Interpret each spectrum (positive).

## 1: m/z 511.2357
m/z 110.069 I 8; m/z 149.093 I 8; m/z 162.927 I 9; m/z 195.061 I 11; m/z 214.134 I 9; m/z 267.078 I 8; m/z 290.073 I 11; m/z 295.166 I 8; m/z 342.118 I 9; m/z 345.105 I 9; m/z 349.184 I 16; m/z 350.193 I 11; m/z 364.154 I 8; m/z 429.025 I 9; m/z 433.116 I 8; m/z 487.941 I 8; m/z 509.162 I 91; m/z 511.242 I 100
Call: Losses from the precursor: C6H10O5 to 349.184. Retention 2.2 min.

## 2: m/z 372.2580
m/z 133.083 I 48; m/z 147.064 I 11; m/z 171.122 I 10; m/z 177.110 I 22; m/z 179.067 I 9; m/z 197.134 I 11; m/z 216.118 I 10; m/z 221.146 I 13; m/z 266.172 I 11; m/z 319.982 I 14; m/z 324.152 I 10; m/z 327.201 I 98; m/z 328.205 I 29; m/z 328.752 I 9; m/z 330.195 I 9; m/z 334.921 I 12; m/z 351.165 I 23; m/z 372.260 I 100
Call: Losses from the precursor: C2H7N to 327.201. Retention 2.3 min.

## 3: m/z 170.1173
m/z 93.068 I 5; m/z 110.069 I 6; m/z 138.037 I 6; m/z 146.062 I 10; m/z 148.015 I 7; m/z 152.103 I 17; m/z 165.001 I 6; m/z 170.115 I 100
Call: Ion formula probably C9H16NO2+. Retention 2.4 min.

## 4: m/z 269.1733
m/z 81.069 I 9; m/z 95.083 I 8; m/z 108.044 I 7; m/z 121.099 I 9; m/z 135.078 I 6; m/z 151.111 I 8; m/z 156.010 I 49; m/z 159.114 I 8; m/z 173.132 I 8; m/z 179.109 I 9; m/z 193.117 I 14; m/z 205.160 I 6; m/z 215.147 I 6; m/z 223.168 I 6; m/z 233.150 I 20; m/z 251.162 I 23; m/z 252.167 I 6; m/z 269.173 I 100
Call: C15H25O4+; most likely C15H24O4 as [M+H]+. No structure assigned. Retention 2.4 min.

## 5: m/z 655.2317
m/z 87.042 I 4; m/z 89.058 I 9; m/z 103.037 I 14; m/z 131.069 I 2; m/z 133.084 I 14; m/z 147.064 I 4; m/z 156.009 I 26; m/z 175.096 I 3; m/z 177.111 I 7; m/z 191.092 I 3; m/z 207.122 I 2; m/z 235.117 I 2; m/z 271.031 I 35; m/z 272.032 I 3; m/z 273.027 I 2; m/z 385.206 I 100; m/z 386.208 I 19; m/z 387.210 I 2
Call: By mass alone: 103.037 C4H7O3+, 89.058 C4H9O2+. Retention 2.5 min.

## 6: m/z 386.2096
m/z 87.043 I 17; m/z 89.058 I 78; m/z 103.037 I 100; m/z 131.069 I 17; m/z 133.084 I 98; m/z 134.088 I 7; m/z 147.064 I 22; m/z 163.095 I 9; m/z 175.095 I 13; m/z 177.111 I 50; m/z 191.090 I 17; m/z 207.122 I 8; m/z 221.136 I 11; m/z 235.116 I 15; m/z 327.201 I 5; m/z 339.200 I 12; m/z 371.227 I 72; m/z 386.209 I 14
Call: Reads as magnesium adduct ion (MgC13H34N2O9+). Retention 2.5 min.

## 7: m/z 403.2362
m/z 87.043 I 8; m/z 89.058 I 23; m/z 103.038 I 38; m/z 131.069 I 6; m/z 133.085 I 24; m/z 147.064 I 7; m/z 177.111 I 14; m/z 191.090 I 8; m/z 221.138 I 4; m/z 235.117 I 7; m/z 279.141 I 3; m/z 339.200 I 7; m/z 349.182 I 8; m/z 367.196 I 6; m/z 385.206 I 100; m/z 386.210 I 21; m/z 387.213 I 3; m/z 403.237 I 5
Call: Reads as magnesium adduct ion (MgC14H36N4O6Na+). Retention 2.5 min.

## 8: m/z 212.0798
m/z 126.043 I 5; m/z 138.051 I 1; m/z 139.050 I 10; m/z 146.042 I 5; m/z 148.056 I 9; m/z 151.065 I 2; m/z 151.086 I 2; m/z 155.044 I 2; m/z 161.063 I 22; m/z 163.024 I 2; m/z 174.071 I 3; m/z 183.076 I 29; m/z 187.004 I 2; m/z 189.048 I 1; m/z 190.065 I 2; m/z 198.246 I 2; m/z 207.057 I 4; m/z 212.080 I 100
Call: Ion formula probably C12H10N3O+. This scan alone may not settle the call. Retention 2.5 min.

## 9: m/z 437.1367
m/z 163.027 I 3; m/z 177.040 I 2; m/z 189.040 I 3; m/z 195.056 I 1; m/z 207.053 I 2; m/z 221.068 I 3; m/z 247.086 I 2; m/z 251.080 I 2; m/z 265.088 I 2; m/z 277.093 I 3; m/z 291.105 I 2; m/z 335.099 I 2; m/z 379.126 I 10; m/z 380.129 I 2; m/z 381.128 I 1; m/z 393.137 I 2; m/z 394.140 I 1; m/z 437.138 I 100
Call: Reads as metal adduct ion. Retention 2.5 min.

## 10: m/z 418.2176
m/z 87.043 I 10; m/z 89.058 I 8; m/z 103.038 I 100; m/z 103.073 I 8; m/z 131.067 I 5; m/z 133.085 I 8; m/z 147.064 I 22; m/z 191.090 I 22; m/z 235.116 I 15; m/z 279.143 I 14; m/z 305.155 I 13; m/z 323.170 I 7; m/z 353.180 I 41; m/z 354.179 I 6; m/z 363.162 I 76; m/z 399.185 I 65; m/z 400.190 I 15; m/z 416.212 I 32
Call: By mass alone: 103.038 C4H7O3+, 89.058 C4H9O2+, 87.043 C4H7O2+. Retention 2.5 min.

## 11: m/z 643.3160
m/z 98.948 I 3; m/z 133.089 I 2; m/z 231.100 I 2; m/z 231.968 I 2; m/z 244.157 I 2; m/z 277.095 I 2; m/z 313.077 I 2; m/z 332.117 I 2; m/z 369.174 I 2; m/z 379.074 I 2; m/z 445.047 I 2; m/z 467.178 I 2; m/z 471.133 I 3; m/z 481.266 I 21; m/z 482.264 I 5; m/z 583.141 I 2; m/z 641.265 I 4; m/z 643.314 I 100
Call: Ion formula probably C26H52NaO16+. This scan alone may not settle the call. Retention 2.5 min.

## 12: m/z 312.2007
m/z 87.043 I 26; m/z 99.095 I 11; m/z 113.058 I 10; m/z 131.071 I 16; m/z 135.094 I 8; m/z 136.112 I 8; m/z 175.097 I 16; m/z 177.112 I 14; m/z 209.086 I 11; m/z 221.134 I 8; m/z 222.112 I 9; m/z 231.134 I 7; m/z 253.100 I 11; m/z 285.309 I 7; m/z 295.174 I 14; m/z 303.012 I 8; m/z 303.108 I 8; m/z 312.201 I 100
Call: Ion formula probably C13H30NO7+. This scan alone may not settle the call. Retention 2.6 min.

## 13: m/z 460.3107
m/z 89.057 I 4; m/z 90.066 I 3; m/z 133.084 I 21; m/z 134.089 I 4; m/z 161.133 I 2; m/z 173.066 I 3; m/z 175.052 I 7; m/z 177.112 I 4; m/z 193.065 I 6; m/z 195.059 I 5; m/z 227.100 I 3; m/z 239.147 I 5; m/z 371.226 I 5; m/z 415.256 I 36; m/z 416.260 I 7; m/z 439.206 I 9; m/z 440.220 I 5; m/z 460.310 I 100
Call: Ion formula probably C20H46NO10+. This spectrum alone may not be enough to confirm it. Retention 2.6 min.

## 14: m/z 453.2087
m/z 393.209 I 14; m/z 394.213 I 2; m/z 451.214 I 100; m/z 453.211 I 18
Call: Composition C18H38KO10+; not identified further. This ion alone may not settle the call. Much of the strong signal is not assigned to this ion. Retention 2.6 min.

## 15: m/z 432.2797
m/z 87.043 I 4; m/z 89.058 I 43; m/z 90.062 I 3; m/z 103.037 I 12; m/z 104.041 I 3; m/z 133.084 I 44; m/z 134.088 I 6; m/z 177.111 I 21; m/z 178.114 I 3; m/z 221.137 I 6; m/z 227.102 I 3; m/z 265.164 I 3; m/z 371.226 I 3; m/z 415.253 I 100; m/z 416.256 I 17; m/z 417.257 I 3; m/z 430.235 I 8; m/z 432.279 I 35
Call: [M+NH4]+ of C18H38O10, probably Nonaethylene glycol, OCCOCCOCCOCCOCCOCCOCCOCCOCCO. Likely class: Organooxygen compounds. Retention 2.6 min.
Peaks:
  432.279 C18H42NO10+ precursor
  415.253 C18H39O10+ loss of NH3
  221.137 C10H21O5+ from *CCOCCOCCOCCOCCO
  177.111 C8H17O4+ from *CCOCCOCCOCCO
  133.084 C6H13O3+ from *CCOCCOCCO
  103.037 C4H7O3+
  89.058 C4H9O2+ from *CCOCCO
  87.043 C4H7O2+
Chance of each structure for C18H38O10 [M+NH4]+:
  Nonaethylene glycol, OCCOCCOCCOCCOCCOCCOCCOCCOCCO: 0.86
  something else: 0.14

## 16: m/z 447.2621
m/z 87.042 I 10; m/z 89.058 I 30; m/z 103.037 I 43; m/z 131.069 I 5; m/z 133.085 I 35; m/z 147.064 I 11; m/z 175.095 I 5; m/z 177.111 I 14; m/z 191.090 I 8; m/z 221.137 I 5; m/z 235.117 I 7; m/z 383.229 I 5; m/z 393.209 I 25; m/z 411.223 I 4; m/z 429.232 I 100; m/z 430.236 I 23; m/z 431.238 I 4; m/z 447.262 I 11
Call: By mass alone: 103.037 C4H7O3+, 89.058 C4H9O2+, 87.042 C4H7O2+. Possible markers: 89.058 (polyethylene glycol unit). Retention 2.6 min.

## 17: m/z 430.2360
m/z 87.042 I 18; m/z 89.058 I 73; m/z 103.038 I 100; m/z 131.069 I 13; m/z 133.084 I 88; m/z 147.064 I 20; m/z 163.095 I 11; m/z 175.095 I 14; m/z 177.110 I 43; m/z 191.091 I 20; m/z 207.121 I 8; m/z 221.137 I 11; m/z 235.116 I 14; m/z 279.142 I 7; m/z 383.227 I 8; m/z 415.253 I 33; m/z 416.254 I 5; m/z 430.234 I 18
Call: By mass alone: 103.038 C4H7O3+, 89.058 C4H9O2+, 87.042 C4H7O2+. Possible markers: 89.058 (polyethylene glycol unit). Candidate ion formulas, none certain: C21H37NO6P+ 0.20. Retention 2.6 min.

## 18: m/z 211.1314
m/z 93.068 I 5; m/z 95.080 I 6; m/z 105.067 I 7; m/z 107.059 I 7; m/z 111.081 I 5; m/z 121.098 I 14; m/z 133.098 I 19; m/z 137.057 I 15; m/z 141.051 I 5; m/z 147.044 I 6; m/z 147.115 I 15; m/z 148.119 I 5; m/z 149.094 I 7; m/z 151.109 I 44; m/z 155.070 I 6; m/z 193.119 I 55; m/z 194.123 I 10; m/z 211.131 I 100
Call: C12H19O3+; most likely C12H18O3 as [M+H]+. No structure assigned. Retention 2.7 min.
Peaks:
  211.131 C12H19O3+ precursor
  193.119 C12H17O2+ loss of H2O
  151.109 C10H15O+ loss of C2H4O2
  149.094 C10H13O+ loss of C2H6O2
  147.115 C11H15+ loss of CH2O2 + H2O
  111.081 C7H11O+
  93.068 C7H9+
Chance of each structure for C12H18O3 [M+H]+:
  Jasmonic acid, CCC=CCC1C(=O)CCC1CC(=O)O: 0.43
  something else: 0.57

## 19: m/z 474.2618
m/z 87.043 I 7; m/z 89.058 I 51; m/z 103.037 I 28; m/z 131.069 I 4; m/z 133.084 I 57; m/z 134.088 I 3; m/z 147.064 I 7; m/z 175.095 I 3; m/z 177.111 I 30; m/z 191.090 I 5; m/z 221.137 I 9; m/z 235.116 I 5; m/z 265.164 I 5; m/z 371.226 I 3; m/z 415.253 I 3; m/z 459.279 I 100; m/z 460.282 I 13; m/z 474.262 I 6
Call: By mass alone: 103.037 C4H7O3+, 89.058 C4H9O2+, 87.043 C4H7O2+. Possible markers: 89.058 (polyethylene glycol unit). Retention 2.7 min.

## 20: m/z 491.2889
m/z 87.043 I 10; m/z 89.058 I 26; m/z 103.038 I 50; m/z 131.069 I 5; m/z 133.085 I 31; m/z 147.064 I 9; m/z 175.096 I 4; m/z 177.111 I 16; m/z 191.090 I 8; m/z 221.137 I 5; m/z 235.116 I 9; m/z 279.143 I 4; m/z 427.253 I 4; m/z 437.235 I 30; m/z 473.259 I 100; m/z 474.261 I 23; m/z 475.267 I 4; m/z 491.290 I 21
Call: Ion formula probably C28H44O5P+. This spectrum alone may not be enough to confirm it. Retention 2.7 min.

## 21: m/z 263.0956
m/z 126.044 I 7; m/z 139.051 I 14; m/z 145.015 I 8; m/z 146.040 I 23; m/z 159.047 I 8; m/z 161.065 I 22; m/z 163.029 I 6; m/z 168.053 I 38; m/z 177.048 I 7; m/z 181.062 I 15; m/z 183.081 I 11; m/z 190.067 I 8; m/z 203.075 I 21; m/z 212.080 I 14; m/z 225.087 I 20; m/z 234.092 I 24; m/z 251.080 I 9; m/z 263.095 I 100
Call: Losses from the precursor: C2H4O2 to 203.075. Retention 2.7 min.

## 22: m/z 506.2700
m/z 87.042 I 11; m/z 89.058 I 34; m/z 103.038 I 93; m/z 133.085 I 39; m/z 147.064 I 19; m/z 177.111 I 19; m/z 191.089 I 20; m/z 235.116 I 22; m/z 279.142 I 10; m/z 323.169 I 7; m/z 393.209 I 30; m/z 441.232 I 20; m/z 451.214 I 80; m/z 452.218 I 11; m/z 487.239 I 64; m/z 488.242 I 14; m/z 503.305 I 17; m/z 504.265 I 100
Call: By mass alone: 103.038 C4H7O3+, 89.058 C4H9O2+, 87.042 C4H7O2+. Possible markers: 89.058 (polyethylene glycol unit). Retention 2.7 min.

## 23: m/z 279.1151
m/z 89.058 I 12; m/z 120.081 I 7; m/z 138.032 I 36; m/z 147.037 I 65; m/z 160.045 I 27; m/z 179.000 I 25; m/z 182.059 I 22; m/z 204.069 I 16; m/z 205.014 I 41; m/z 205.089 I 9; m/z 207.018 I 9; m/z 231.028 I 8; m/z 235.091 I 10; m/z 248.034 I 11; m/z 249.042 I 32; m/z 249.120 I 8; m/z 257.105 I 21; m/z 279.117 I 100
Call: By mass alone: 120.081 C8H10N+, 89.058 C4H9O2+. Possible markers: 89.058 (polyethylene glycol unit). Retention 2.8 min.

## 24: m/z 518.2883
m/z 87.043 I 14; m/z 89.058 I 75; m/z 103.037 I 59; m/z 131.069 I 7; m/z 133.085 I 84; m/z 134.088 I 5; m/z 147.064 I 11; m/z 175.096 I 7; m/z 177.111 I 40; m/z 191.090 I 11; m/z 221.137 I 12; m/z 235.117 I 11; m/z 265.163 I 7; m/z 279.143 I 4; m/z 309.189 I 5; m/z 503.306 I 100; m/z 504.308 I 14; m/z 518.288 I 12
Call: By mass alone: 103.037 C4H7O3+, 89.058 C4H9O2+, 87.043 C4H7O2+. Possible markers: 89.058 (polyethylene glycol unit). Retention 2.8 min.

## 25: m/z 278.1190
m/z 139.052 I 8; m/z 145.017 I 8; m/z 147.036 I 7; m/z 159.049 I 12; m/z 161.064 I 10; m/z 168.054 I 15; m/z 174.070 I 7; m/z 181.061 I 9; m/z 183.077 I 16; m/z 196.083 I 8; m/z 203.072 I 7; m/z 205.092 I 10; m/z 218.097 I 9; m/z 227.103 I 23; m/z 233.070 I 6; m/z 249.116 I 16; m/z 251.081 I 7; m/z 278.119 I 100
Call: Losses from the precursor: C2H4O2 to 218.097. Retention 2.8 min.

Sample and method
Species: Homo sapiens
Acquired on: maXis impact HD
Extract: 90% ethanol-water
Material: stool (fecal swab)
Method: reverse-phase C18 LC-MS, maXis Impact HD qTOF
Project: American Gut Phase 1 - Metabolomics
Repository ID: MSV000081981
